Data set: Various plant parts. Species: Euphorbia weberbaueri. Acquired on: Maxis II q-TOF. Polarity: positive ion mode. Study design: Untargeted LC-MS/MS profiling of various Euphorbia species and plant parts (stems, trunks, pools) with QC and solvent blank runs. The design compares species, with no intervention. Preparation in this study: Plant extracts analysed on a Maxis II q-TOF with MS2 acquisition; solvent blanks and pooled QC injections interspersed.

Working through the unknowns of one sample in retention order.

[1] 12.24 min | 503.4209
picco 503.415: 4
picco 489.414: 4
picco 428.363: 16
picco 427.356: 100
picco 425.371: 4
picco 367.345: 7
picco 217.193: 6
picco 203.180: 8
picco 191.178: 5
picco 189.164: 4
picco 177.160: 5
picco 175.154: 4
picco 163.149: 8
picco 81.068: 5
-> Fragments with one fitting formula: 163.149 C12H19+. Ranked ion formulas (unconfirmed): C31H55N2O3+ (score 0.42, explains 79%). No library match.

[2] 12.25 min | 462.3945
picco 462.391: 45 precursor
picco 429.363: 5
picco 428.358: 33
picco 427.355: 100 C29H47O2+
picco 367.335: 6 C27H43+
picco 223.168: 9 C14H23O2+
picco 217.194: 12 C16H25+
picco 203.179: 22 C15H23+
picco 191.180: 14 C14H23+
picco 189.163: 8 C14H21+
picco 177.165: 7 C13H21+
picco 163.147: 18 C12H19+
picco 149.132: 11 C11H17+
picco 95.085: 6 C7H11+
-> C29H52NO3+; most likely C29H48O3 as [M+NH4]+. No structure assigned. This scan alone may not settle the call.

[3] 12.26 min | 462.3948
picco 462.392: 51 precursor
picco 429.362: 6
picco 428.359: 32
picco 427.356: 100 C29H47O2+
picco 367.334: 5 C27H43+
picco 223.168: 8 C14H23O2+
picco 217.195: 12 C16H25+
picco 203.180: 21 C15H23+
picco 191.179: 13 C14H23+
picco 189.164: 7 C14H21+
picco 177.163: 6 C13H21+
picco 175.148: 6 C13H19+
picco 163.148: 12 C12H19+
picco 149.132: 10 C11H17+
-> C29H52NO3+; most likely C29H48O3 as [M+NH4]+. No structure assigned.

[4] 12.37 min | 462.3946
picco 462.399: 22 precursor
picco 444.388: 18 C29H50NO2+
picco 443.388: 15
picco 428.359: 19
picco 427.354: 100 C29H47O2+
picco 426.380: 49
picco 425.375: 81
picco 221.190: 12 C15H25O+
picco 217.195: 18 C16H25+
picco 203.180: 28 C15H23+
picco 191.180: 68 C14H23+
picco 189.163: 12 C14H21+
picco 163.147: 23 C12H19+
picco 109.100: 13 C8H13+
-> C29H52NO3+; most likely C29H48O3 as [M+NH4]+. No structure assigned.

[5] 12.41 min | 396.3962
picco 339.342: 15
picco 338.339: 100 C22H44NO+
picco 327.304: 3
picco 321.314: 14 C22H41O+
picco 316.307: 3
picco 315.306: 6
picco 303.303: 4 C22H39+
picco 203.182: 3
picco 189.166: 3
picco 177.162: 5 C13H21+
picco 149.135: 3
picco 123.116: 4 C9H15+
picco 111.117: 3
picco 109.100: 4 C8H13+
-> Ion formula probably C24H50N3O+. This ion alone may not settle the call.

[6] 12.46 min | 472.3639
picco 456.337: 4
picco 455.334: 13 C26H47O6+
picco 395.312: 5 C24H43O4+
picco 343.210: 3
picco 325.198: 4
picco 285.195: 2
picco 284.192: 17
picco 283.190: 100 C16H27O4+
picco 172.068: 7
picco 171.065: 71 C8H11O4+
picco 154.058: 9
picco 153.055: 86 C8H9O3+
-> Ion formula probably C26H50NO6+. This scan alone may not settle the call.

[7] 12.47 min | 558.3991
picco 369.226: 12 C20H33O6+
picco 313.179: 16
picco 295.171: 9
picco 258.105: 4
picco 257.101: 30 C12H17O6+
picco 255.140: 6
picco 239.094: 6
picco 237.131: 9 C10H21O6+
picco 236.128: 15 C13H18NO3+
picco 215.092: 6 C10H15O5+
picco 198.085: 12
picco 197.081: 100 C10H13O4+
picco 179.069: 13 C10H11O3+
picco 151.075: 6 C9H11O2+
-> C30H56NO8+; most likely C30H52O8 as [M+NH4]+. No structure assigned.

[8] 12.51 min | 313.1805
picco 313.178: 100 precursor
picco 295.167: 11 C20H23O2+
picco 267.174: 4 C19H23O+
picco 253.126: 4
picco 237.123: 3
picco 225.129: 5 C16H17O+
picco 211.111: 4 C15H15O+
picco 207.113: 4
picco 183.110: 4
picco 149.058: 3 C9H9O2+
picco 145.103: 3
picco 123.080: 5 C8H11O+
picco 91.038: 7 C3H7O3+
picco 73.028: 6 C3H5O2+
-> C20H25O3+; most likely C20H24O3 as [M+H]+. No structure assigned.
